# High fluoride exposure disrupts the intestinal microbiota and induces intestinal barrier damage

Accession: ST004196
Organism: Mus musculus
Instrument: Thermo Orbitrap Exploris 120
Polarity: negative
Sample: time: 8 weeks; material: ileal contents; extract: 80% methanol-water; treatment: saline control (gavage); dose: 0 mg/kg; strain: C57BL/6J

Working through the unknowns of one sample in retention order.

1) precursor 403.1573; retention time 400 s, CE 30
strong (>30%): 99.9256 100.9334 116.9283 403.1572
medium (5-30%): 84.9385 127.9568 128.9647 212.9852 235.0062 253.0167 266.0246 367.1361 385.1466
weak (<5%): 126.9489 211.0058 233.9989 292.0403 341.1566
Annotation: Likely iron adduct ion: FeC18H34NO3Cl-. (p = 0.53)

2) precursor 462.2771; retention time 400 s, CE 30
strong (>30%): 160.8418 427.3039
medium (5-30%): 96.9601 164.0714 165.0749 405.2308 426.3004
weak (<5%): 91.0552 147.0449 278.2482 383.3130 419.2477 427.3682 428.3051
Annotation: Tentative composition C27H41ClNO3-. Much of the strong signal is not assigned to this ion.

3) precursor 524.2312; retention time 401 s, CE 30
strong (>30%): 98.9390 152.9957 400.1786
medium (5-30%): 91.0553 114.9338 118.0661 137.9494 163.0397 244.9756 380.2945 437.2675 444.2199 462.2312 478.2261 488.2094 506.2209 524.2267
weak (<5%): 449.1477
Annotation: Mass differences fit H2O to 506.2209, 2 H2O to 488.2094. No formula scored well. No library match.
